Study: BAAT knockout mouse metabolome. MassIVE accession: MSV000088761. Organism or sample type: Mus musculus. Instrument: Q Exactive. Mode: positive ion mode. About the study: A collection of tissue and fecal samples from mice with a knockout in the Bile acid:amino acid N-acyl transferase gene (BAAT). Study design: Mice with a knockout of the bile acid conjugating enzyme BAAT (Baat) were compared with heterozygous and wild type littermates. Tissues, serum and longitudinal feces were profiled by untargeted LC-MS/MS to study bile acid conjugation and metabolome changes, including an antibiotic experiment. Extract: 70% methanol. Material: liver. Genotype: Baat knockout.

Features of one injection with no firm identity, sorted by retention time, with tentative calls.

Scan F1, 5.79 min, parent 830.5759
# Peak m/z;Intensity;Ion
70.065;14;C4H8N+
86.096;9;C5H12N+
95.085;6;C7H11+
143.085;11;C11H11+
145.101;9;C11H13+
157.101;10;C12H13+
183.117;8;C14H15+
197.132;7;C15H17+
209.132;9;C16H17+
211.148;6;C16H19+
225.163;6;C17H21+
227.142;9;C16H19O+
235.148;15;C18H19+
245.154;11;C16H21O2+
253.159;12;C18H21O+
271.168;18;C18H23O2+
317.225;15;C24H29+
335.236;35;C24H31O+
353.247;100;C24H33O2+
371.257;42;C24H35O3+
389.268;75;C24H37O4+
424.305;32;C24H42NO5+
[2M+NH4]+ of C24H38O5; probably 3-Dehydrocholic acid, CC(CCC(=O)O)C1CCC2C3C(O)CC4CC(=O)CCC4(C)C3CC(O)C12C or a near isomer. Likely class: Steroids and steroid derivatives. Another ion of the same compound would help confirm this.

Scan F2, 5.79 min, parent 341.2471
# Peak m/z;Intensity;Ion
67.054;9;C5H7+
79.054;6;C6H7+
81.070;16;C6H9+
93.070;15;C7H9+
95.085;20;C7H11+
105.070;17;C8H9+
107.085;15;C8H11+
119.086;13;C9H11+
121.101;15;C9H13+
126.149;5;
133.101;9;C10H13+
143.086;8;C11H11+
145.101;6;C11H13+
157.100;7;C12H13+
159.116;11;C12H15+
171.117;23;C13H15+
185.132;12;C14H17+
199.148;8;C15H19+
239.179;7;C18H23+
281.227;12;
323.232;9;
341.246;100;precursor
C23H33O2+; most likely C23H36O4 as [M+H-2H2O]+. No structure assigned. This scan alone may not settle the call.
Ranked candidates for C23H36O4 [M+H-2H2O]+: 0.47 Nor-3k, 7a-COOH, CC(CC(=O)O)C1CCC2C3C(O)CC4CC(=O)CCC4(C)C3CCC12C; 0.10 CC(CC(=O)O)C1CCC2C3C=CC4CC(O)CCC4(C)C3CC(O)C12C; 0.43 none of these

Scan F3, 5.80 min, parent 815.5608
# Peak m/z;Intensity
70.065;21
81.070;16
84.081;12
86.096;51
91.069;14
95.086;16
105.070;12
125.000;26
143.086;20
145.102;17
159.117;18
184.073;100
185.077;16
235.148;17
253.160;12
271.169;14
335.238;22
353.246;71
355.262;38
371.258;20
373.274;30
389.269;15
Small ions: 159.117 C12H15+, 145.102 C11H13+, 105.070 C8H9+, 95.086 C7H11+, 86.096 C5H12N+, 84.081 C5H10N+, 81.070 C6H9+, 70.065 C4H8N+. Commonly read as 70.065 (proline immonium), though other structures fit. Formula: undetermined. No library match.

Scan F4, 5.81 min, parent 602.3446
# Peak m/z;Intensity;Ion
60.081;15;C3H10N+
71.073;5;
86.096;58;C5H12N+
98.984;3;
104.107;78;C5H14NO+
125.000;31;C2H6O4P+
184.073;100;C5H15NO4P+
286.129;2;
461.011;2;
602.344;25;precursor
Likely the lipid PC 22:4;O (C30H52NO9P, [M+H]+).

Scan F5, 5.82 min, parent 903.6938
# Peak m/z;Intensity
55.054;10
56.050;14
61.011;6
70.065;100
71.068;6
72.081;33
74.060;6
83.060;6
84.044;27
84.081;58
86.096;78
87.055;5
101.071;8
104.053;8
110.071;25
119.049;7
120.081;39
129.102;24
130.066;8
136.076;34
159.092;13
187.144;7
Small ions: 159.092 C10H11N2+, 136.076 C8H10NO+, 130.066 C9H8N+, 110.071 C5H8N3+, 101.071 C4H9N2O+, 87.055 C3H7N2O+, 86.096 C5H12N+, 84.081 C5H10N+, 84.044 C4H6NO+, 83.060 C4H7N2+, 74.060 C3H8NO+, 72.081 C4H10N+, 70.065 C4H8N+, 56.050 C3H6N+, 55.054 C4H7+. Commonly read as 136.076 (tyrosine immonium), 110.071 (histidine immonium), 86.096 (leucine or isoleucine immonium), though other structures fit. Formula: undetermined. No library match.

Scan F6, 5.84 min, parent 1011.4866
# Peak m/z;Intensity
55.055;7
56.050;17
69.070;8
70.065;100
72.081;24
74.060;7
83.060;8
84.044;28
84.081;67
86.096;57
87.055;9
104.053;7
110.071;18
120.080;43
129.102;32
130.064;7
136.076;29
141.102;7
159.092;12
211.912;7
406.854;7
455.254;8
Small ions: 159.092 C10H11N2+, 136.076 C8H10NO+, 130.064 C9H8N+, 110.071 C5H8N3+, 87.055 C3H7N2O+, 86.096 C5H12N+, 84.081 C5H10N+, 84.044 C4H6NO+, 83.060 C4H7N2+, 74.060 C3H8NO+, 72.081 C4H10N+, 70.065 C4H8N+, 69.070 C5H9+, 56.050 C3H6N+, 55.055 C4H7+. Commonly read as 136.076 (tyrosine immonium), 110.071 (histidine immonium), 86.096 (leucine or isoleucine immonium), though other structures fit. Formula: undetermined. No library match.

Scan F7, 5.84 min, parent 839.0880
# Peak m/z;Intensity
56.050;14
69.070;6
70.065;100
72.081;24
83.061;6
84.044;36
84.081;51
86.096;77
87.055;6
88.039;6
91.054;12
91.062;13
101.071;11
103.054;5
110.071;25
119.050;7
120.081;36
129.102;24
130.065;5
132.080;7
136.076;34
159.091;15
Small ions: 159.091 C10H11N2+, 136.076 C8H10NO+, 132.080 C9H10N+, 130.065 C9H8N+, 110.071 C5H8N3+, 103.054 C8H7+, 101.071 C4H9N2O+, 91.054 C7H7+, 88.039 C3H6NO2+, 87.055 C3H7N2O+, 86.096 C5H12N+, 84.081 C5H10N+, 84.044 C4H6NO+, 83.061 C4H7N2+, 72.081 C4H10N+, 70.065 C4H8N+, 69.070 C5H9+, 56.050 C3H6N+. Commonly read as 136.076 (tyrosine immonium), 110.071 (histidine immonium), 86.096 (leucine or isoleucine immonium), though other structures fit. Formula: undetermined. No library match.

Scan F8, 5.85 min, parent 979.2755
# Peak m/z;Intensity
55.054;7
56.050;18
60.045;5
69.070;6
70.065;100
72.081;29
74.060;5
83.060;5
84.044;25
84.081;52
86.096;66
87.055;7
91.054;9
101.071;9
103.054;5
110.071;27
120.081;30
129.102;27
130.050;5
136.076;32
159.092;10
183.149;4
Small ions: 159.092 C10H11N2+, 136.076 C8H10NO+, 110.071 C5H8N3+, 101.071 C4H9N2O+, 91.054 C7H7+, 87.055 C3H7N2O+, 86.096 C5H12N+, 84.081 C5H10N+, 84.044 C4H6NO+, 72.081 C4H10N+, 70.065 C4H8N+, 69.070 C5H9+, 56.050 C3H6N+, 55.054 C4H7+. Commonly read as 136.076 (tyrosine immonium), 110.071 (histidine immonium), 86.096 (leucine or isoleucine immonium), though other structures fit. Formula: undetermined. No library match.

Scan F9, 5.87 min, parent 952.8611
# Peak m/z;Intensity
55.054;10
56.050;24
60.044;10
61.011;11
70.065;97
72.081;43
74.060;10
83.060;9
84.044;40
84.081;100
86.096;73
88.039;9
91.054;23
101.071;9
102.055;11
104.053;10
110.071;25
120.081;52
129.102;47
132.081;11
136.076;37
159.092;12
Small ions: 159.092 C10H11N2+, 136.076 C8H10NO+, 132.081 C9H10N+, 110.071 C5H8N3+, 102.055 C4H8NO2+, 101.071 C4H9N2O+, 91.054 C7H7+, 88.039 C3H6NO2+, 86.096 C5H12N+, 84.081 C5H10N+, 84.044 C4H6NO+, 83.060 C4H7N2+, 74.060 C3H8NO+, 72.081 C4H10N+, 70.065 C4H8N+, 60.044 C2H6NO+, 56.050 C3H6N+, 55.054 C4H7+. Commonly read as 136.076 (tyrosine immonium), 110.071 (histidine immonium), 91.054 (benzyl or tropylium), though other structures fit. Formula: undetermined. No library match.

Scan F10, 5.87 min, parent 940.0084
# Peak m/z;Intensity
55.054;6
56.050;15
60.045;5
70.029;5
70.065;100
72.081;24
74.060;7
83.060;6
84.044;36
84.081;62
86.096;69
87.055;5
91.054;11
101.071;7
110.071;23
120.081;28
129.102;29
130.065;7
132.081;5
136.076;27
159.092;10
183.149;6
Small ions: 159.092 C10H11N2+, 136.076 C8H10NO+, 130.065 C9H8N+, 101.071 C4H9N2O+, 91.054 C7H7+, 87.055 C3H7N2O+, 86.096 C5H12N+, 84.081 C5H10N+, 84.044 C4H6NO+, 83.060 C4H7N2+, 74.060 C3H8NO+, 72.081 C4H10N+, 70.065 C4H8N+, 70.029 C3H4NO+, 60.045 C2H6NO+, 56.050 C3H6N+, 55.054 C4H7+. Commonly read as 136.076 (tyrosine immonium), 86.096 (leucine or isoleucine immonium), 84.081 (lysine or pipecolate immonium), though other structures fit. Formula: undetermined. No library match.

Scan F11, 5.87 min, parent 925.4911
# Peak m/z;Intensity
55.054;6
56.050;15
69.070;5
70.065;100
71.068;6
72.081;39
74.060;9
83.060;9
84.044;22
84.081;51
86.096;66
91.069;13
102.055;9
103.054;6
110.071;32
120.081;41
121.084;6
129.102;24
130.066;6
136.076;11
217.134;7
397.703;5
Small ions: 136.076 C8H10NO+, 130.066 C9H8N+, 110.071 C5H8N3+, 103.054 C8H7+, 102.055 C4H8NO2+, 86.096 C5H12N+, 84.081 C5H10N+, 84.044 C4H6NO+, 83.060 C4H7N2+, 74.060 C3H8NO+, 72.081 C4H10N+, 70.065 C4H8N+, 69.070 C5H9+, 56.050 C3H6N+, 55.054 C4H7+. Commonly read as 110.071 (histidine immonium), 86.096 (leucine or isoleucine immonium), 84.081 (lysine or pipecolate immonium), though other structures fit. Formula: undetermined. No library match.

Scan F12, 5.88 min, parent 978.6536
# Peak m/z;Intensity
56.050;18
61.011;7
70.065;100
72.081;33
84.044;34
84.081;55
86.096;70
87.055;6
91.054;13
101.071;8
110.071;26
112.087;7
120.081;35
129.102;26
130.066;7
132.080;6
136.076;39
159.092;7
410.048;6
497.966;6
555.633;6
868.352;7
Small ions: 159.092 C10H11N2+, 136.076 C8H10NO+, 132.080 C9H10N+, 130.066 C9H8N+, 110.071 C5H8N3+, 101.071 C4H9N2O+, 91.054 C7H7+, 87.055 C3H7N2O+, 86.096 C5H12N+, 84.081 C5H10N+, 84.044 C4H6NO+, 72.081 C4H10N+, 70.065 C4H8N+, 56.050 C3H6N+. Commonly read as 136.076 (tyrosine immonium), 110.071 (histidine immonium), 86.096 (leucine or isoleucine immonium), though other structures fit. Formula: undetermined. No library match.

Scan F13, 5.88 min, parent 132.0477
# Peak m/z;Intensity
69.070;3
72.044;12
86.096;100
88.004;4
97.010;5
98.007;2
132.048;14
Small ions: 72.044 C3H6NO+. Formula: undetermined. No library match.

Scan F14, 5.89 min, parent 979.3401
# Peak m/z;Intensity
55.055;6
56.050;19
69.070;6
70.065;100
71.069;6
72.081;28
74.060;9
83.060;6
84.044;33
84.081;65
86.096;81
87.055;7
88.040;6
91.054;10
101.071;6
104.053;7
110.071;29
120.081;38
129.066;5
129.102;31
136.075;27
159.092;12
Small ions: 159.092 C10H11N2+, 136.075 C8H10NO+, 110.071 C5H8N3+, 101.071 C4H9N2O+, 91.054 C7H7+, 88.040 C3H6NO2+, 87.055 C3H7N2O+, 86.096 C5H12N+, 84.081 C5H10N+, 84.044 C4H6NO+, 83.060 C4H7N2+, 74.060 C3H8NO+, 72.081 C4H10N+, 70.065 C4H8N+, 69.070 C5H9+, 56.050 C3H6N+, 55.055 C4H7+. Commonly read as 136.075 (tyrosine immonium), 110.071 (histidine immonium), 86.096 (leucine or isoleucine immonium), though other structures fit. Formula: undetermined. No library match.

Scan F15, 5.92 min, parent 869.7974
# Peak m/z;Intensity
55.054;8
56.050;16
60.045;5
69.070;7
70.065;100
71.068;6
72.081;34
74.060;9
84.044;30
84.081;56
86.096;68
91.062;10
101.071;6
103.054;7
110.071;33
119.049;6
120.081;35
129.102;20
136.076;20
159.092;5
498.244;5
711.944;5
Small ions: 159.092 C10H11N2+, 136.076 C8H10NO+, 110.071 C5H8N3+, 103.054 C8H7+, 101.071 C4H9N2O+, 86.096 C5H12N+, 84.081 C5H10N+, 84.044 C4H6NO+, 74.060 C3H8NO+, 72.081 C4H10N+, 70.065 C4H8N+, 69.070 C5H9+, 60.045 C2H6NO+, 56.050 C3H6N+, 55.054 C4H7+. Commonly read as 136.076 (tyrosine immonium), 110.071 (histidine immonium), 86.096 (leucine or isoleucine immonium), though other structures fit. Formula: undetermined. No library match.
